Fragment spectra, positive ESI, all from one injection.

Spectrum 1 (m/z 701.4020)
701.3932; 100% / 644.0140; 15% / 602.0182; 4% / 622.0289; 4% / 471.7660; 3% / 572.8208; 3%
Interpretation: Ion formula probably C30H62NaO16+. Another ion of the same compound would help confirm this. RT = 213 s

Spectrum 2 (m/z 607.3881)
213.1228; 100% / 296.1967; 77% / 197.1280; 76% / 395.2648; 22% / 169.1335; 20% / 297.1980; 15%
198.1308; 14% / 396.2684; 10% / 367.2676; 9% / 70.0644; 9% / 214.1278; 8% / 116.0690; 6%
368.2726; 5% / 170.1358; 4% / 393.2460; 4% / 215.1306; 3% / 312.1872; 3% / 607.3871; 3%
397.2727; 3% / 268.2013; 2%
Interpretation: Tentatively CC(C)C(NC(=O)C1CCCN1)C(=O)NC(C(=O)NC(C(=O)N1CCCC1C(=O)N1CCCC1C(=O)O)C(C)C)C(C)C or a related isomer (C30H50N6O7, [M+H]+). Likely class: Polypeptides. Confidence 0.64. RT = 186 s.
Annotated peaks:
- 70.0644: C4H8N+
- 116.0690: C5H10NO2+
- 169.1335: C9H17N2O+
- 197.1280: C10H17N2O2+
- 213.1228: C10H17N2O3+
Ranked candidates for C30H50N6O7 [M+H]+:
- CC(C)C(NC(=O)C1CCCN1)C(=O)NC(C(=O)NC(C(=O)N1CCCC1C(=O)N1CCCC1C(=O)O)C(C)C)C(C)C, p=0.64
- CC(C)C(N)C(=O)N1CCCC1C(=O)NC(C(=O)NC(C(=O)N1CCCC1C(=O)N1CCCC1C(=O)O)C(C)C)C(C)C (in silico), p=0.04
- not listed, p=0.32

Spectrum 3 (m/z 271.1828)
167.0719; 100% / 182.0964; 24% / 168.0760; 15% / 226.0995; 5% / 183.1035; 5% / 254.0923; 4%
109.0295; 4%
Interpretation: Likely Doxylamine, CN(C)CCOC(C)(c1ccccc1)c1ccccn1 (C17H22N2O, [M+H]+). Confidence 0.90. RT = 149 s.
Annotated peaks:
- 182.0964: C13H12N+ (*C(C)(c1ccccc1)c1ccccn1)
Ranked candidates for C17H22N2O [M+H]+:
- Doxylamine, CN(C)CCOC(C)(c1ccccc1)c1ccccn1, p=0.90
- not listed, p=0.10

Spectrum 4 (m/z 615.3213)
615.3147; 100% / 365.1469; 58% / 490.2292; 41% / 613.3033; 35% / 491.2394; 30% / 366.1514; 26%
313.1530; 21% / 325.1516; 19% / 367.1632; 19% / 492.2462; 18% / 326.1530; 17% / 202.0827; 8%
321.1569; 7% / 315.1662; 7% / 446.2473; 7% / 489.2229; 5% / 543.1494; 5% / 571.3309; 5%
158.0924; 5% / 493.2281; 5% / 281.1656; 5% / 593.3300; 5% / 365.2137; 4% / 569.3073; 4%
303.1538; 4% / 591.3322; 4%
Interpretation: Tentatively Urobilinogen, CCC1=C(C)C(Cc2[nH]c(Cc3[nH]c(CC4NC(=O)C(C)=C4CC)c(C)c3CCC(=O)O)c(CCC(=O)O)c2C)NC1=O (C33H44N4O6, [M+Na]+). Confidence 0.60. RT = 247 s.
Annotated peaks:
- 281.1656: C18H21N2O+
- 569.3073: C32H42N4NaO4+ (CH2O2 lost)
- 615.3147: C33H44N4NaO6+ precursor
Ranked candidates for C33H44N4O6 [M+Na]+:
- Urobilinogen, CCC1=C(C)C(Cc2[nH]c(Cc3[nH]c(CC4NC(=O)C(C)=C4CC)c(C)c3CCC(=O)O)c(CCC(=O)O)c2C)NC1=O, p=0.60
- CCC1=C(C)C(Cc2[nH]c(Cc3[nH]c(CC4NC(=O)C(CC)=C4C)c(C)c3CCC(=O)O)c(CCC(=O)O)c2C)NC1=O, p=0.05
- not listed, p=0.35

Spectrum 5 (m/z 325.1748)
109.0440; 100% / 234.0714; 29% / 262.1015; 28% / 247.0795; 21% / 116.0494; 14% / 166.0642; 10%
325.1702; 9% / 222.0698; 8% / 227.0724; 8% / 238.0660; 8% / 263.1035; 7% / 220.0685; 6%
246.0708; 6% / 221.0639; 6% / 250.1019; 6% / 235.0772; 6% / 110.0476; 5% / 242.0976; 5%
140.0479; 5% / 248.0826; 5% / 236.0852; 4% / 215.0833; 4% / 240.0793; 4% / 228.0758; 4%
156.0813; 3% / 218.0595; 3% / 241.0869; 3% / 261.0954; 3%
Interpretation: Likely Citalopram, CN(C)CCCC1(c2ccc(F)cc2)OCc2cc(C#N)ccc21 (C20H21FN2O, [M+H]+). Confidence 0.88. RT = 251 s.
Annotated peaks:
- 109.0440: C7H6F+ fluorobenzyl
- 140.0479: C10H6N+
- 222.0698: C15H9FN+
- 236.0852: C16H11FN+ (C4H11NO lost)
- 238.0660: C15H9FNO+ (*C1(c2ccc(F)cc2)OCc2cc(C#N)ccc21)
- 242.0976: C15H13FNO+ (C5H9N lost)
- 250.1019: C17H13FN+ (C3H9NO lost)
- 262.1015: C18H13FN+ (C2H9NO lost)
- 325.1702: C20H22FN2O+ precursor
Ranked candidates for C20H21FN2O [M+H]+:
- Citalopram, CN(C)CCCC1(c2ccc(F)cc2)OCc2cc(C#N)ccc21, p=0.88
- not listed, p=0.12

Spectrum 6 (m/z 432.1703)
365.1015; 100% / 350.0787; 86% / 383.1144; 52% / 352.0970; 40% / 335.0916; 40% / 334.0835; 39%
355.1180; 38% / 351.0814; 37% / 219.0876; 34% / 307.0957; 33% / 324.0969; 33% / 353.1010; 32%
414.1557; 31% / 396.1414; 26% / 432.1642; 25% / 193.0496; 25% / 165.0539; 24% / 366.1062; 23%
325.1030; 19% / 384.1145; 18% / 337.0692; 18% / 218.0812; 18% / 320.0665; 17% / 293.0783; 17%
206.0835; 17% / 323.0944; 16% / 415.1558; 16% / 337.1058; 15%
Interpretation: Tentatively Oxynarcotine, CNCCc1cc2c(c(OC)c1CC(=O)c1ccc(OC)c(OC)c1C(=O)O)OCO2 (C22H25NO8, [M+H]+). Likely class: Stilbenes. Confidence 0.55. RT = 220 s.
Annotated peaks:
- 165.0539: C9H9O3+
- 193.0496: C10H9O4+
- 218.0812: C12H12NO3+
- 307.0957: C19H15O4+
- 325.1030: C19H17O5+
- 335.0916: C20H15O5+ (C2H11NO3 lost)
- 337.0692: C19H13O6+ (C3H13NO2 lost)
- 337.1058: C20H17O5+ (C2H9NO3 lost)
- 352.0970: C16H18NO8+ (C6H8 lost)
- 353.1010: C20H17O6+ (C2H9NO2 lost)
- 355.1180: C20H19O6+ (C2H7NO2 lost)
- 365.1015: C21H17O6+ (CH9NO2 lost)
- 383.1144: C21H19O7+ (CH7NO lost)
- 396.1414: C22H22NO6+ (2 H2O lost)
- 414.1557: C22H24NO7+ (H2O lost)
- 432.1642: C22H26NO8+ precursor
Ranked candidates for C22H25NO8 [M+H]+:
- Oxynarcotine, CNCCc1cc2c(c(OC)c1CC(=O)c1ccc(OC)c(OC)c1C(=O)O)OCO2, p=0.55
- COc1ccc(C(O)C2c3c(cc4c(c3OC)OCO4)CCN2C)c(C(=O)O)c1OC, p=0.07
- not listed, p=0.38

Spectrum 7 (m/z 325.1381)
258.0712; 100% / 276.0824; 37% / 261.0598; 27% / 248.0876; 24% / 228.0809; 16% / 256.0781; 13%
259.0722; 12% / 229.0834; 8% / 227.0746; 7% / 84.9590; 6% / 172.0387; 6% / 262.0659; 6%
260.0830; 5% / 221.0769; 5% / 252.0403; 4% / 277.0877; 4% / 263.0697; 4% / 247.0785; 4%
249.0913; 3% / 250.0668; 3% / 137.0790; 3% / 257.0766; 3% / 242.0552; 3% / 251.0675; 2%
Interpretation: Tentatively CNCCCC1(c2ccc(F)cc2)OC(=O)c2cc(C#N)ccc21 (C19H17FN2O2, [M+H]+). Likely class: Benzene and substituted derivatives. Confidence 0.55. RT = 238 s.
Annotated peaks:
- 172.0387: C10H6NO2+
- 221.0769: C16H10F+
- 248.0876: C17H11FN+ (C2H7NO2 lost)
- 256.0781: C15H11FNO2+ (C4H7N lost)
- 258.0712: C18H9FN+ (CH9NO2 lost)
- 260.0830: C18H11FN+ (CH7NO2 lost)
- 276.0824: C18H11FNO+ (CH7NO lost)
Ranked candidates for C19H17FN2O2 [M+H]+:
- CNCCCC1(c2ccc(F)cc2)OC(=O)c2cc(C#N)ccc21, p=0.55
- not listed, p=0.45

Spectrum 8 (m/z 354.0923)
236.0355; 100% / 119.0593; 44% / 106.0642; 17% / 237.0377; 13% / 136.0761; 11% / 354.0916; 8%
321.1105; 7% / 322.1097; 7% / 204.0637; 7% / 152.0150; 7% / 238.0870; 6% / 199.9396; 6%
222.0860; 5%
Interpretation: Tentatively Cc1c(OCC(F)(F)F)ccnc1CSc1nc2ccccc2[nH]1 (C16H14F3N3OS, [M+H]+). A better scan would help confirm this. Confidence 0.62. RT = 251 s.
Annotated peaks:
- 136.0761: C8H10NO+
- 152.0150: C7H6NOS+
Ranked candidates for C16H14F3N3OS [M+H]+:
- Cc1c(OCC(F)(F)F)ccnc1CSc1nc2ccccc2[nH]1, p=0.62
- not listed, p=0.38

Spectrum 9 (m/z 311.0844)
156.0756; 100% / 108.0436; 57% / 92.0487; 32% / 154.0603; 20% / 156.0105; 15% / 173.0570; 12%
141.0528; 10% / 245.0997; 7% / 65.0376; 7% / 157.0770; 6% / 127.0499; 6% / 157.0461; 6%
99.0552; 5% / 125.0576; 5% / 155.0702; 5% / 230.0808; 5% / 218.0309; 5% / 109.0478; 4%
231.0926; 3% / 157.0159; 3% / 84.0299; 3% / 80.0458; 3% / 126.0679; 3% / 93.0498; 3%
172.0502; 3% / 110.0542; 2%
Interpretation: Tentatively Sulfadimethoxine, COc1cc(NS(=O)(=O)c2ccc(N)cc2)nc(OC)n1 (C12H14N4O4S, [M+H]+). A better scan would help confirm this. Confidence 0.65. RT = 232 s.
Annotated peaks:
- 65.0376: C5H5+
- 92.0487: C6H6N+
- 99.0552: C4H7N2O+
- 108.0436: C6H6NO+
- 127.0499: C5H7N2O2+
- 141.0528: C7H9O3+
- 154.0603: C6H8N3O2+
- 155.0702: C8H11O3+
- 156.0105: C6H6NO2S+
- 156.0756: C6H10N3O2+
- 245.0997: C12H13N4O2+ (H2O2S lost)
Ranked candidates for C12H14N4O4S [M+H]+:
- Sulfadimethoxine, COc1cc(NS(=O)(=O)c2ccc(N)cc2)nc(OC)n1, p=0.65
- Sulfadoxine, COc1ncnc(NS(=O)(=O)c2ccc(N)cc2)c1OC, p=0.07
- sulphamoprine, COc1cc(OC)nc(NS(=O)(=O)c2ccc(N)cc2)n1, p=0.05
- not listed, p=0.23

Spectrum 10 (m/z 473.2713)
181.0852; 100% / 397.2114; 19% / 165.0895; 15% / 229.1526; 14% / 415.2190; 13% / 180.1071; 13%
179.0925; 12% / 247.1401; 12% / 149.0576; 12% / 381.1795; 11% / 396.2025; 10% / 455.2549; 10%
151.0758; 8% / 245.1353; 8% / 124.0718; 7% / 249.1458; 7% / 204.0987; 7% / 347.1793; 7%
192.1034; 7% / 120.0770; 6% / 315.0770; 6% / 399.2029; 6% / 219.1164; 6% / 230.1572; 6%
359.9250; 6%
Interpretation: C26H37N2O6+; most likely C26H36N2O6 as [M+H]+. No structure assigned. A better scan would help confirm this. Confidence 0.76. RT = 224 s.
Annotated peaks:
- 149.0576: C9H9O2+
- 151.0758: C9H11O2+
- 165.0895: C10H13O2+
- 181.0852: C10H13O3+
- 219.1164: C17H15+
- 229.1526: C11H21N2O3+
- 245.1353: C12H21O5+
- 397.2114: C23H29N2O4+ (C3H8O2 lost)
- 415.2190: C23H31N2O5+ (C3H6O lost)
- 455.2549: C26H35N2O5+ (H2O lost)

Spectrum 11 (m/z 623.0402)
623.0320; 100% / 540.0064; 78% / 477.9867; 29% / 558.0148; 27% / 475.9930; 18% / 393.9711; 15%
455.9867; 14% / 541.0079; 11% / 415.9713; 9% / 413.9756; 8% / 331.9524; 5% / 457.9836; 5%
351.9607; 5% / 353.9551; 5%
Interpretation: Reads as inorganic or metal-containing ion. A better scan would help confirm this. Confidence 0.71. RT = 225 s

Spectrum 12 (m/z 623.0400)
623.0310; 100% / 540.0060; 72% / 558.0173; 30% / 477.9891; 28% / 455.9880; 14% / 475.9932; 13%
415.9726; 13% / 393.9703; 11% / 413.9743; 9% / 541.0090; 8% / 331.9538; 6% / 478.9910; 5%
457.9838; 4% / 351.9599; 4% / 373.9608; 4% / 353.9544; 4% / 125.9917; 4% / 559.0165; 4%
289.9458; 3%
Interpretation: Reads as inorganic or metal-containing ion. A better scan would help confirm this. Confidence 0.72. RT = 165 s

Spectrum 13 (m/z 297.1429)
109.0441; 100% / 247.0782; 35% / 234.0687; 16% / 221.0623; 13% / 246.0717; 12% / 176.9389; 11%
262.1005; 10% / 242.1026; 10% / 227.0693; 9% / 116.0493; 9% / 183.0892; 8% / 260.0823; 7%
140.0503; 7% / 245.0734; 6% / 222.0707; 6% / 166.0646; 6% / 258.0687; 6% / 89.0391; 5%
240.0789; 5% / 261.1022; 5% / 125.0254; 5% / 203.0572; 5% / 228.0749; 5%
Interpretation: Tentatively Didesmethyl-citalopram, N#Cc1ccc2c(c1)COC2(CCCN)c1ccc(F)cc1 (C18H17FN2O, [M+H]+). Likely class: Benzene and substituted derivatives. Confidence 0.66. RT = 244 s.
Annotated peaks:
- 109.0441: C7H6F+
- 183.0892: C12H11N2+
- 222.0707: C15H9FN+ (C3H9NO lost)
- 234.0687: C16H9FN+ (C2H9NO lost)
- 240.0789: C15H11FNO+ (C3H7N lost)
- 262.1005: C18H13FN+ (H2O + NH3 lost)
Ranked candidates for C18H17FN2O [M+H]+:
- Didesmethyl-citalopram, N#Cc1ccc2c(c1)COC2(CCCN)c1ccc(F)cc1, p=0.66
- [C-]#[N+]c1ccc2c(c1)COC2(CCCN)c1ccc(F)cc1, p=0.12
- not listed, p=0.22

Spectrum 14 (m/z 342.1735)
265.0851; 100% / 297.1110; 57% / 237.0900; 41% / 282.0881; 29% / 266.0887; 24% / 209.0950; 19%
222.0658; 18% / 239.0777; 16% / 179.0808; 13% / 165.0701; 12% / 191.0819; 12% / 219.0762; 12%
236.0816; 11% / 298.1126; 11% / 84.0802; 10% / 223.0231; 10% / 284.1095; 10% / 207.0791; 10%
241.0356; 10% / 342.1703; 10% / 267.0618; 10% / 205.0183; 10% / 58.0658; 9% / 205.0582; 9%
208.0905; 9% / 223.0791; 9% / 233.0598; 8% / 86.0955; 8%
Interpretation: Composition C20H24NO4+; not identified further. Confidence 1.00. RT = 175 s.
Annotated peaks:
- 58.0658: C3H8N+
- 84.0802: C5H10N+
- 86.0955: C5H12N+
- 165.0701: C13H9+
- 207.0791: C15H11O+
- 209.0950: C15H13O+
- 237.0900: C16H13O2+
- 265.0851: C17H13O3+ (C3H11NO lost)
- 297.1110: C18H17O4+ (C2H7N lost)
- 342.1703: C20H24NO4+ precursor
Ranked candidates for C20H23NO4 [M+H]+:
- Magnoflorine, COc1cc2c3c(c1[O-])-c1c(ccc(OC)c1O)CC3[N+](C)(C)CC2, p=0.30
- not listed, p=0.70

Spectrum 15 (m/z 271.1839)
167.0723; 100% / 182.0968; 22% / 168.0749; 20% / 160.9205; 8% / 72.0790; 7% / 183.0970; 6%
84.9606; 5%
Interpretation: Likely Doxylamine, CN(C)CCOC(C)(c1ccccc1)c1ccccn1 (C17H22N2O, [M+H]+). Likely class: Benzene and substituted derivatives. Confidence 0.89. RT = 148 s.
Annotated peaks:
- 72.0790: C4H10N+ (*CCN(C)C)
- 182.0968: C13H12N+ (*C(C)(c1ccccc1)c1ccccn1)
Ranked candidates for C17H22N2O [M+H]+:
- Doxylamine, CN(C)CCOC(C)(c1ccccc1)c1ccccn1, p=0.89
- not listed, p=0.11

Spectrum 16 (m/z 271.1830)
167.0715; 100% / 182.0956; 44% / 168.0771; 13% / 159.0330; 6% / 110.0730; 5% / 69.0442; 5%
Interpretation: Likely Doxylamine, CN(C)CCOC(C)(c1ccccc1)c1ccccn1 (C17H22N2O, [M+H]+). Confidence 0.90. RT = 161 s.
Annotated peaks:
- 69.0442: C3H5N2+
- 182.0956: C13H12N+ (*C(C)(c1ccccc1)c1ccccn1)
Ranked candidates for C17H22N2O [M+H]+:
- Doxylamine, CN(C)CCOC(C)(c1ccccc1)c1ccccn1, p=0.90
- not listed, p=0.10

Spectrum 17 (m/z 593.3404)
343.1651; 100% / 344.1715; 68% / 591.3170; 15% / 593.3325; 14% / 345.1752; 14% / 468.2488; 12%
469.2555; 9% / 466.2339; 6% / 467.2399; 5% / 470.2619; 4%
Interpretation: C33H45N4O6+; most likely C33H44N4O6 as [M+H]+. No structure assigned. A better scan would help confirm this. Confidence 0.82. RT = 248 s.
Annotated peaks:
- 467.2399: C28H35O6+
- 469.2555: C28H37O6+
- 593.3325: C33H45N4O6+ precursor
Ranked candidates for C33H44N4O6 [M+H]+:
- CCC1=C(C)C(=O)NC1CC1=NC(=Cc2[nH]c(CC3NC(=O)C(CC)C3C)c(C)c2CCC(=O)O)C(CCC(=O)O)=C1C (in silico), p=0.10
- CCC=C(C)C(Cc1[nH]c(C=C2N=C(CC3NC(=O)C(C)=C3CC)C(C)=C2CCC(=O)O)c(CCC(=O)O)c1C)NC=O, p=0.03
- not listed, p=0.87

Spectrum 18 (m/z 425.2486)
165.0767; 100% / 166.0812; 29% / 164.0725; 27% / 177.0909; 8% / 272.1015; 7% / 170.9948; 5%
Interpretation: Ion formula probably C25H33N2O4+. Another ion of the same compound would help confirm this. Confidence 0.84. RT = 241 s.
Annotated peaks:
- 177.0909: C11H13O2+

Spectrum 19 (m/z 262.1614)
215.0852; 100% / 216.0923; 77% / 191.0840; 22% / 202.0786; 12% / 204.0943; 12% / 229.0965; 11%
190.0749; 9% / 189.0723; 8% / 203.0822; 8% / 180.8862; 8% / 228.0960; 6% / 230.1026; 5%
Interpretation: Composition C19H20N+; not identified further. Likely class: Dibenzocycloheptenes. Confidence 1.00. RT = 268 s.
Annotated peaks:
- 191.0840: C15H11+ (C4H9N lost)
- 203.0822: C16H11+ (C3H9N lost)

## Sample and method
Organism: Homo sapiens
Acquired on: maXis
Preparation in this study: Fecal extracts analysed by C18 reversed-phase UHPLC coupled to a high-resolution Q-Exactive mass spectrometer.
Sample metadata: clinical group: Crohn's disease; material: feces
Data set: IBD Severity Part 2 Human Samples
